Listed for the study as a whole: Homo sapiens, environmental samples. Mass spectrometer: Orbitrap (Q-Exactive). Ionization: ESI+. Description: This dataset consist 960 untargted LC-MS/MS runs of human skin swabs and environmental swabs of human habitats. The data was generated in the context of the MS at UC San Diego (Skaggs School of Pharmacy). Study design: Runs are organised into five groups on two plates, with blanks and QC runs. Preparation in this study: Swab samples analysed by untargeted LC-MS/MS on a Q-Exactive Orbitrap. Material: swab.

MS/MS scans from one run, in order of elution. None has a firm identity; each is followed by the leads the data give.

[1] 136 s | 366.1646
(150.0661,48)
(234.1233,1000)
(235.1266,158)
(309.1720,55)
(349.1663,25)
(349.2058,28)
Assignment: Losses from the precursor: C5H8O4 to 234.1233. Formula candidates: C17H24N3O6+ (66% of fragment height).

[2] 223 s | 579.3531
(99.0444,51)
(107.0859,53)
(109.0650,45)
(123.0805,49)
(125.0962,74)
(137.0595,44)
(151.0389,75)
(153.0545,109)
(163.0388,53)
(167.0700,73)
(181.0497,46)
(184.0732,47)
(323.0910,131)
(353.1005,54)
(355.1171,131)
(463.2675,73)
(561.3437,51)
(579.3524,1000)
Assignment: Losses from the precursor: H2O to 561.3437. Low-mass fragments fit 153.0545 C8H9O3+, 109.0650 C7H9O+, 107.0859 C8H11+, 99.0444 C5H7O2+. Formula candidates: C33H47N4O5+ (95% of fragment height).

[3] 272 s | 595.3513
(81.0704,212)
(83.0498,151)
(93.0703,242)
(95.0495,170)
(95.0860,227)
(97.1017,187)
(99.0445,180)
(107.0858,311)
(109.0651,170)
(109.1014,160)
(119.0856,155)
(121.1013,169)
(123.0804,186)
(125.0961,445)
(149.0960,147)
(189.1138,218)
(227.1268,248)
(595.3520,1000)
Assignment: Low-mass fragments fit 119.0856 C9H11+, 109.1014 C8H13+, 109.0651 C7H9O+, 107.0858 C8H11+, 99.0445 C5H7O2+, 97.1017 C7H13+, 95.0860 C7H11+, 95.0495 C6H7O+, 93.0703 C7H9+, 83.0498 C5H7O+, 81.0704 C6H9+. Formula candidates: C38H47N2O4+ (100% of fragment height).

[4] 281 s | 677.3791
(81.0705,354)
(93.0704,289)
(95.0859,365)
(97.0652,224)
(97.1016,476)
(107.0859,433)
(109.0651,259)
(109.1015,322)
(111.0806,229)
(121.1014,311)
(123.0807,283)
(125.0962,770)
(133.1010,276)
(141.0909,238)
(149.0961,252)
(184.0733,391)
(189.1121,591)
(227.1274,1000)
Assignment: Low-mass fragments fit 141.0909 C8H13O2+, 111.0806 C7H11O+, 109.1015 C8H13+, 109.0651 C7H9O+, 107.0859 C8H11+, 97.1016 C7H13+, 97.0652 C6H9O+, 95.0859 C7H11+, 93.0704 C7H9+, 81.0705 C6H9+. Formula candidates: C37H58O9P+ (100% of fragment height).

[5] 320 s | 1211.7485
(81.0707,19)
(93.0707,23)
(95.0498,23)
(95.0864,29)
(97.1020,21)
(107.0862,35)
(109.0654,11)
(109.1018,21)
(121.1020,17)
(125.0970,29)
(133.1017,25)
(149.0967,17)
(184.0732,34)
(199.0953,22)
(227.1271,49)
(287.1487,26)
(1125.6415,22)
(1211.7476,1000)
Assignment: Low-mass fragments fit 109.1018 C8H13+, 109.0654 C7H9O+, 107.0862 C8H11+, 95.0498 C6H7O+.

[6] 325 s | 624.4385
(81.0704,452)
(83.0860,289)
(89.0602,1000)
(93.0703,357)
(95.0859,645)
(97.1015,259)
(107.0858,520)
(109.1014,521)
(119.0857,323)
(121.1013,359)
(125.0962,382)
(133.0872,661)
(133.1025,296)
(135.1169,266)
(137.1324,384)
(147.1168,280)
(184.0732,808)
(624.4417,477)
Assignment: Low-mass fragments fit 147.1168 C11H15+, 137.1324 C10H17+, 135.1169 C10H15+, 119.0857 C9H11+, 109.1014 C8H13+, 107.0858 C8H11+, 97.1015 C7H13+, 95.0859 C7H11+, 93.0703 C7H9+, 89.0602 C4H9O2+, 83.0860 C6H11+, 81.0704 C6H9+. Commonly read as 89.0602 (polyethylene glycol unit), though other structures fit.

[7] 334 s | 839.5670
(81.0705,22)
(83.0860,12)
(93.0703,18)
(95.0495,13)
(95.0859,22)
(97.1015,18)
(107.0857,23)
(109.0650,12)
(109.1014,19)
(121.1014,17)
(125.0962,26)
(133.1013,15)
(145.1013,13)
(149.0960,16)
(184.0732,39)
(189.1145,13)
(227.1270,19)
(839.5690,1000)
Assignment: Low-mass fragments fit 145.1013 C11H13+, 109.1014 C8H13+, 109.0650 C7H9O+, 107.0857 C8H11+, 97.1015 C7H13+, 95.0859 C7H11+, 95.0495 C6H7O+, 93.0703 C7H9+, 83.0860 C6H11+, 81.0705 C6H9+.

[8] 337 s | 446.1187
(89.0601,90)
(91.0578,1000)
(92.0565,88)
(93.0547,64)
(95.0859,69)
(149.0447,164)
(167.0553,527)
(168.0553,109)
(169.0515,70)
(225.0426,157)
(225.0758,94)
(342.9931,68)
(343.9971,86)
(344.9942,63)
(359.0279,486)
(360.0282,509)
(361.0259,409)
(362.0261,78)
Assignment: Reads as siloxane background ion. (p = 0.95)

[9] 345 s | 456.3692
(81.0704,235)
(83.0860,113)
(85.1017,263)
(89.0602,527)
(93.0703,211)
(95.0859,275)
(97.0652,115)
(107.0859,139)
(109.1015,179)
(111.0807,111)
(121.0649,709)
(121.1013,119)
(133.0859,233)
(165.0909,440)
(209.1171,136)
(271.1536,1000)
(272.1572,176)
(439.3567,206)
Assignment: Low-mass fragments fit 121.0649 C8H9O+, 111.0807 C7H11O+, 109.1015 C8H13+, 107.0859 C8H11+, 97.0652 C6H9O+, 95.0859 C7H11+, 93.0703 C7H9+, 89.0602 C4H9O2+, 85.1017 C6H13+, 83.0860 C6H11+, 81.0704 C6H9+. Commonly read as 89.0602 (polyethylene glycol unit), though other structures fit.

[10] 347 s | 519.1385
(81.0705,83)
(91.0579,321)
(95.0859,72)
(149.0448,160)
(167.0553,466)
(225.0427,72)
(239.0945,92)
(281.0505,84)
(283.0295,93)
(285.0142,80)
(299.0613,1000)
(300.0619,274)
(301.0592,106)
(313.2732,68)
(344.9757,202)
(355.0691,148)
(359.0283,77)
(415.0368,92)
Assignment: Reads as siloxane background ion. (p = 0.95)

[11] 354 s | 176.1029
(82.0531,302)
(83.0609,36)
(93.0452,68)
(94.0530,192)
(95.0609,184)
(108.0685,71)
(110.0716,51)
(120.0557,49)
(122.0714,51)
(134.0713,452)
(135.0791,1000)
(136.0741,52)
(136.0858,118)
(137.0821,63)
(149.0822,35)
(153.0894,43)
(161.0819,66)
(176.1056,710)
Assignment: No confident match or formula.

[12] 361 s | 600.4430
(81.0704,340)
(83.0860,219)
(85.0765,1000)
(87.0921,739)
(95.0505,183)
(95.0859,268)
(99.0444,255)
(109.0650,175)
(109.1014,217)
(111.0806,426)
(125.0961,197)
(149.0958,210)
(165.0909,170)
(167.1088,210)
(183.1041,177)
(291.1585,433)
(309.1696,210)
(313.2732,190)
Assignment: Likely formula C33H58O8 ([M+NH4]+, ion C33H62NO8+). (p = 0.78).
Peaks: m/z 81.0704 C6H9+; m/z 83.0860 C6H11+; m/z 95.0859 C7H11+; m/z 99.0444 C5H7O2+; m/z 109.0650 C7H9O+; m/z 109.1014 C8H13+; m/z 111.0806 C7H11O+; m/z 165.0909 C10H13O2+; m/z 183.1041 C13H13N+•; m/z 291.1585 C17H23O4+; m/z 309.1696 C17H25O5+; m/z 313.2732 C19H37O3+

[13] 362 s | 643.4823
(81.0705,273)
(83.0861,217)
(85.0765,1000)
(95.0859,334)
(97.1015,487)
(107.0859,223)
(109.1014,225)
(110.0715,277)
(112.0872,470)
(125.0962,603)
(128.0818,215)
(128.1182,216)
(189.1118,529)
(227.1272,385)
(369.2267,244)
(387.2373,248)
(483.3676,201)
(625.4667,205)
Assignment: Low-mass fragments fit 128.1182 C6H14N3+, 128.0818 C5H10N3O+, 109.1014 C8H13+, 107.0859 C8H11+, 97.1015 C7H13+, 95.0859 C7H11+, 85.0765 C4H9N2+, 83.0861 C6H11+, 81.0705 C6H9+.

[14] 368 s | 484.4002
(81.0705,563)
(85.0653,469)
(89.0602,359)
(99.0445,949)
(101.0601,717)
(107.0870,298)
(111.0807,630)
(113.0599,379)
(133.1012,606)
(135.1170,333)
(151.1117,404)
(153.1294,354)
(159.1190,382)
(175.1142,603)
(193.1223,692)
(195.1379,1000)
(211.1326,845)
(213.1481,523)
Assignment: Low-mass fragments fit 151.1117 C10H15O+, 135.1170 C10H15+, 113.0599 C6H9O2+, 111.0807 C7H11O+, 101.0601 C5H9O2+, 99.0445 C5H7O2+, 89.0602 C4H9O2+, 85.0653 C5H9O+, 81.0705 C6H9+. Commonly read as 89.0602 (polyethylene glycol unit), though other structures fit.

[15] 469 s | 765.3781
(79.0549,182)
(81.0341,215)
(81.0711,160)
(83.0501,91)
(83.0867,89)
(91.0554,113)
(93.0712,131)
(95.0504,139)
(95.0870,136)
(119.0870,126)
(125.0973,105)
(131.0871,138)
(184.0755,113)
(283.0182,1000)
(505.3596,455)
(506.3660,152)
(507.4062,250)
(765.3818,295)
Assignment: Low-mass fragments fit 81.0341 C5H5O+, 79.0549 C6H7+.
